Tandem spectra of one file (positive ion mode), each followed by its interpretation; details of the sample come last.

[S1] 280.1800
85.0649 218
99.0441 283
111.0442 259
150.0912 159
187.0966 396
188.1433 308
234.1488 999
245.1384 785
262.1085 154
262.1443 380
Small ions: 85.0649 C5H9O+. tR 4.5 min.

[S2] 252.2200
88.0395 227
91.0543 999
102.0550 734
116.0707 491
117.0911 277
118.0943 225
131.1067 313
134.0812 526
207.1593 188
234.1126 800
No confident match or formula. tR 4.5 min.

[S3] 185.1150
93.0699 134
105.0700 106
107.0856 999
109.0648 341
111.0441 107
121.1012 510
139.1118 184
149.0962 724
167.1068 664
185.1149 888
Ion formula C8H18NaO3+; adduct and structure open. Another ion of the same compound would help confirm this. tR 4.6 min.

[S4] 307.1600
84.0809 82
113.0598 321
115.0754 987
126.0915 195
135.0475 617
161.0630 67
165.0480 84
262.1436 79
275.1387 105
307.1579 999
Small ions: 126.0915 C7H12NO+, 84.0809 C5H10N+. tR 4.6 min.

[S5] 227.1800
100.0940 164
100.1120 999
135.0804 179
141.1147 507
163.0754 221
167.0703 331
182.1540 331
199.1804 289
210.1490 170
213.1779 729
Unknown. tR 4.6 min.

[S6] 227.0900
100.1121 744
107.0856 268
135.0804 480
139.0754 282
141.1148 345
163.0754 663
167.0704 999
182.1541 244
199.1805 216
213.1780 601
Small ions: 135.0804 C9H11O+, 107.0856 C8H11+. tR 4.7 min.

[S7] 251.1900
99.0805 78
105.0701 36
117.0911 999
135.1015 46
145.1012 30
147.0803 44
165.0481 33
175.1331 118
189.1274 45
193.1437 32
No annotation. tR 4.7 min.

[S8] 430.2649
87.0442 490 C4H7O2+
89.0598 296 C4H9O2+
99.0441 999 C5H7O2+
117.0546 124 C5H9O3+
131.0703 261 C6H11O3+
133.0860 199 C6H13O3+
161.0810 60 C7H13O4+
175.0966 68 C8H15O4+
177.1122 51 C8H17O4+
413.2378 61 C18H37O10+ (loss of NH3)
Tentatively COC(=O)CCOCCOCCOCCOCCOCCOCCOCCO or a related isomer (C18H36O10, [M+NH4]+). Confidence 0.51. tR 4.7 min.
Candidates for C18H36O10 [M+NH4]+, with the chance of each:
- COC(=O)CCOCCOCCOCCOCCOCCOCCOCCO, p=27%
- other, p=73%

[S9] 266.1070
182.0496 999 C6H8N5S+ from *Nc1nc(SC)nc2nc[nH]c12
231.0700 77 C11H11N4S+ (loss of H2O + NH3)
248.0965 153 C11H14N5S+ (loss of H2O)
266.1069 573 C11H16N5OS+ (precursor)
[M+H]+ of C11H15N5OS, probably CSc1nc(NCC=C(C)CO)c2[nH]cnc2n1. Likely class: Imidazopyrimidines. Confidence 0.80. tR 4.7 min.
Candidates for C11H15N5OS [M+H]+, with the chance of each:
- CSc1nc(NCC=C(C)CO)c2[nH]cnc2n1, p=80%
- other, p=20%

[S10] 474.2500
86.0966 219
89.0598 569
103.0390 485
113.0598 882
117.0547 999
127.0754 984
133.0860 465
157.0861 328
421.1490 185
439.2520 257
Candidate ion formulas, none certain: C26H36NO7+ 0.15. Small ions: 157.0861 C8H13O3+, 133.0860 C6H13O3+, 127.0754 C7H11O2+, 117.0547 C5H9O3+, 113.0598 C6H9O2+, 103.0390 C4H7O3+, 89.0598 C4H9O2+, 86.0966 C5H12N+. Often a marker: 133.0860 (polyethylene glycol unit), 89.0598 (polyethylene glycol unit), 86.0966 (leucine or isoleucine immonium); isomers are possible. tR 4.7 min.

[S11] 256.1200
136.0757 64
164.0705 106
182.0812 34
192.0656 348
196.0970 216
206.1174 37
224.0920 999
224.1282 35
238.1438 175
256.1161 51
Reads as calcium adduct ion (CaC9H23NO3Na+). Confidence 0.58. tR 4.7 min.

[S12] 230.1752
112.1121 285 C7H14N+
130.1227 329 C7H16NO+ from *N1CCCCC1CCO
174.1125 999 C8H16NO3+ from *OC(=O)N1CCCCC1CCO
230.1751 364 C12H24NO3+ (precursor)
[M+H]+ of C12H23NO3, probably Icaridin, CCC(C)OC(=O)N1CCCCC1CCO. Confidence 0.81. tR 4.7 min.
Candidates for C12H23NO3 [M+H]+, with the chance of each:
- Icaridin, CCC(C)OC(=O)N1CCCCC1CCO, p=81%
- other, p=19%

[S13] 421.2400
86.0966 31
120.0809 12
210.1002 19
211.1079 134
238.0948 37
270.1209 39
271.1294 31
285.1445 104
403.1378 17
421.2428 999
Small ions: 120.0809 C8H10N+, 86.0966 C5H12N+. Often a marker: 86.0966 (leucine or isoleucine immonium); isomers are possible. tR 4.7 min.

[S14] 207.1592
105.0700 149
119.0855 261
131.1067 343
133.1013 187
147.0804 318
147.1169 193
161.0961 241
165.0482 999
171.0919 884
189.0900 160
Ion formula C10H23O4+; adduct and structure open. A better scan would help confirm this. Some main peaks are unassigned, so the spectrum may be mixed. tR 4.7 min.

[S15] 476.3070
86.0965 152
87.0442 999 C4H7O2+
89.0598 219 C4H9O2+
95.0491 82 C6H7O+
113.0597 178 C6H9O2+
120.0809 57
131.0704 154 C6H11O3+
133.0862 140 C6H13O3+
381.1140 56
447.3470 78
[M+NH4]+ of C20H42O11; best candidate, uncertain: decaethylene glycol, OCCOCCOCCOCCOCCOCCOCCOCCOCCOCCO. Confidence 0.68. tR 4.8 min.
Candidates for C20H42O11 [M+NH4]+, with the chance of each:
- decaethylene glycol, OCCOCCOCCOCCOCCOCCOCCOCCOCCOCCO, p=68%
- COC(COCCOCCOCCOCCOCCOCCOCCOCCO)OC, p=3%
- other, p=29%

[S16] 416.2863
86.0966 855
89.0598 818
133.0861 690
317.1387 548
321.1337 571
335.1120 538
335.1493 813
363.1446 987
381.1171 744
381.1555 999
Ion formula C18H42NO9+; adduct and structure open. A better scan would help confirm this. Some main peaks are unassigned, so the spectrum may be mixed. tR 4.8 min.

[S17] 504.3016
87.0442 42 C4H7O2+
89.0598 343 C4H9O2+ from *CCOCCO
117.0546 999 C5H9O3+
133.0860 260 C6H13O3+ from *CCOCCOCCO
161.0809 119 C7H13O4+
177.1123 77 C8H17O4+ from *CCOCCOCCOCCO
487.2744 39
[M+NH4]+ of C21H42O12, probably COC(=O)COCCOCCOCCOCCOCCOCCOCCOCCOCCO. Confidence 0.78. tR 4.8 min.
Candidates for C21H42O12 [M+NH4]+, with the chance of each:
- COC(=O)COCCOCCOCCOCCOCCOCCOCCOCCOCCO, p=78%
- other, p=22%

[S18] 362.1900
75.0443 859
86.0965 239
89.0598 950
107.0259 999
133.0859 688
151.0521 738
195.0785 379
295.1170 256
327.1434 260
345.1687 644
Small ions: 133.0859 C6H13O3+, 89.0598 C4H9O2+, 86.0965 C5H12N+, 75.0443 C3H7O2+. Often a marker: 133.0859 (polyethylene glycol unit), 89.0598 (polyethylene glycol unit), 86.0965 (leucine or isoleucine immonium); isomers are possible. tR 4.8 min.

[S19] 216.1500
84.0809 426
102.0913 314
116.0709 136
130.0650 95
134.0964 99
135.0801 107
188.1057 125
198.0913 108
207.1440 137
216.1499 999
Small ions: 134.0964 C9H12N+, 130.0650 C9H8N+, 84.0809 C5H10N+. Often a marker: 130.0650 (indole methylene), 84.0809 (lysine or pipecolate immonium); isomers are possible. tR 4.8 min.

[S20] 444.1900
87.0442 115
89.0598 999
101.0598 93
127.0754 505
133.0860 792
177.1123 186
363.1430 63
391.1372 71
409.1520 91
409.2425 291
Candidate ion formulas, none certain: C19H31N3O7P+ 0.55; C16H37ClNNaO7P+ 0.41. If right, neutral C19H30N3O7P, [M+H]+. Under C19H31N3O7P+: main product ions: 409.1520 C19H26N2O6P+, 177.1123 C8H17O4+, 133.0860 C6H13O3+, 127.0754 C7H11O2+, 101.0598 C5H9O2+, 89.0598 C4H9O2+, 87.0442 C4H7O2+. tR 4.8 min.

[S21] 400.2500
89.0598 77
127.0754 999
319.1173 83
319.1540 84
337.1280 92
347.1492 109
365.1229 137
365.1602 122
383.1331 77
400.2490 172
Small ions: 127.0754 C7H11O2+, 89.0598 C4H9O2+. tR 4.9 min.

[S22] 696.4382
87.0442 165 C4H7O2+
89.0598 999 C4H9O2+ from *CCOCCO
131.0703 53 C6H11O3+
133.0860 675 C6H13O3+ from *CCOCCOCCO
175.0966 33
177.1123 196 C8H17O4+ from *CCOCCOCCOCCO
[M+NH4]+ of C30H62O16, probably HO-PEG15-OH, OCCOCCOCCOCCOCCOCCOCCOCCOCCOCCOCCOCCOCCOCCOCCO. Confidence 0.89. tR 4.9 min.
Candidates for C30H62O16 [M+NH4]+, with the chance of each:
- HO-PEG15-OH, OCCOCCOCCOCCOCCOCCOCCOCCOCCOCCOCCOCCOCCOCCOCCO, p=89%
- other, p=11%

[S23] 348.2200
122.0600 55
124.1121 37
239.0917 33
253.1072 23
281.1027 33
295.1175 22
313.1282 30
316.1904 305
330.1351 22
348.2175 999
Small ions: 124.1121 C8H14N+, 122.0600 C7H8NO+. tR 4.9 min.

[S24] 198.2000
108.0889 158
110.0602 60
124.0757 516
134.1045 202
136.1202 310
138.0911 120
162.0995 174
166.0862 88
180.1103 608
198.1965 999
Not annotated. tR 4.9 min.

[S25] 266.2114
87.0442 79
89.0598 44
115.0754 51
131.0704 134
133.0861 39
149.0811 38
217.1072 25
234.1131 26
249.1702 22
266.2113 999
Ion formula probably C16H28NO2+. This spectrum alone may not be enough to confirm it. tR 4.9 min.

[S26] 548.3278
87.0442 46 C4H7O2+
89.0598 358 C4H9O2+ from *CCOCCO
117.0546 999 C5H9O3+
133.0860 252 C6H13O3+ from *CCOCCOCCO
161.0809 112 C7H13O4+
177.1122 76 C8H17O4+ from *CCOCCOCCOCCO
[M+NH4]+ of C23H46O13, probably COC(=O)COCCOCCOCCOCCOCCOCCOCCOCCOCCOCCO. Confidence 0.73. tR 4.9 min.
Candidates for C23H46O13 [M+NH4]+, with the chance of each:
- COC(=O)COCCOCCOCCOCCOCCOCCOCCOCCOCCOCCO, p=73%
- O=C(O)CCOCCOCCOCCOCCOCCOCCOCCOCCOCCOCCO, p=4%
- other, p=23%

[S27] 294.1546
87.0442 999 C4H7O2+
105.0547 392 C4H9O3+
155.0703 357 C8H11O3+
173.0809 352 C8H13O4+
191.0914 272 C8H15O5+
259.1174 60 C12H19O6+ (loss of H2O + NH3)
279.0889 60
[M+NH4]+ of C12H20O7; best candidate, uncertain: 3R-[3R-(3R-Hydroxybutyryloxy)-butyryloxy)buteric acid, CC(O)CC(=O)OC(C)CC(=O)OC(C)CC(=O)O. Confidence 0.70. tR 5.0 min.
Candidates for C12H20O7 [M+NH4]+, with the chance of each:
- 3R-[3R-(3R-Hydroxybutyryloxy)-butyryloxy)buteric acid, CC(O)CC(=O)OC(C)CC(=O)OC(C)CC(=O)O, p=70%
- other, p=30%

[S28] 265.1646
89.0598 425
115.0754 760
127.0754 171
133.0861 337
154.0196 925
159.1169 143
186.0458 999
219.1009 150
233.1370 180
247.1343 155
Ion formula probably C12H25O6+. A better scan would help confirm this. tR 5.0 min.

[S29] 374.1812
85.0285 478 C4H5O2+
86.0965 347 C5H12N+
107.0855 312 C8H11+
120.0809 282 C8H10N+
206.1176 999 C12H16NO2+
295.1174 262 C15H19O6+ (loss of C2H9NO2)
313.1271 268
332.2220 318
341.1231 376
358.2032 520
Ion formula probably C17H28NO8+. Confidence 0.64. tR 5.0 min.

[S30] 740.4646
86.0965 33
87.0442 187 C4H7O2+
89.0598 999 C4H9O2+ from *CCOCCO
131.0703 49 C6H11O3+
133.0860 641 C6H13O3+ from *CCOCCOCCO
175.0967 33
177.1124 174 C8H17O4+ from *CCOCCOCCOCCO
276.9839 118
[M+NH4]+ of C32H66O17, probably HO-PEG16-OH, OCCOCCOCCOCCOCCOCCOCCOCCOCCOCCOCCOCCOCCOCCOCCOCCO. Likely class: Organooxygen compounds. Confidence 0.83. tR 5.0 min.
Candidates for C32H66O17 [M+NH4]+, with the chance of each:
- HO-PEG16-OH, OCCOCCOCCOCCOCCOCCOCCOCCOCCOCCOCCOCCOCCOCCOCCOCCO, p=83%
- other, p=17%

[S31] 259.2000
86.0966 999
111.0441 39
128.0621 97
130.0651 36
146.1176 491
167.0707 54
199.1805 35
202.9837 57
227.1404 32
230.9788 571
Small ions: 146.1176 C7H16NO2+, 86.0966 C5H12N+. Often a marker: 86.0966 (leucine or isoleucine immonium); isomers are possible. tR 5.0 min.

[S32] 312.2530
117.0546 82 C5H9O3+
168.1385 188 C10H18NO+
186.1490 999 C10H20NO2+
276.2321 485 C18H30NO+ (loss of 2 H2O)
277.1071 85
277.1431 73
294.1344 103
294.2424 469 C18H32NO2+ (loss of H2O)
295.1177 109
295.1544 77
C18H34NO3+; most likely C18H33NO3 as [M+H]+. No structure assigned. Confidence 0.76. tR 5.0 min.

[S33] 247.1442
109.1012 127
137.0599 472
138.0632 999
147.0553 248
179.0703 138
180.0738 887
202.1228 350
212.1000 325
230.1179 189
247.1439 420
Ion formula probably C14H19N2O2+. Some main peaks are unassigned, so the spectrum may be mixed. tR 5.0 min.

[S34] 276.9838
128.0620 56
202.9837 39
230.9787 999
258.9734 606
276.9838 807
Likely inorganic or metal-containing ion. Confidence 0.80. tR 5.0 min.

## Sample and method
Source given for the study: environmental samples
MS platform: Q Exactive
Study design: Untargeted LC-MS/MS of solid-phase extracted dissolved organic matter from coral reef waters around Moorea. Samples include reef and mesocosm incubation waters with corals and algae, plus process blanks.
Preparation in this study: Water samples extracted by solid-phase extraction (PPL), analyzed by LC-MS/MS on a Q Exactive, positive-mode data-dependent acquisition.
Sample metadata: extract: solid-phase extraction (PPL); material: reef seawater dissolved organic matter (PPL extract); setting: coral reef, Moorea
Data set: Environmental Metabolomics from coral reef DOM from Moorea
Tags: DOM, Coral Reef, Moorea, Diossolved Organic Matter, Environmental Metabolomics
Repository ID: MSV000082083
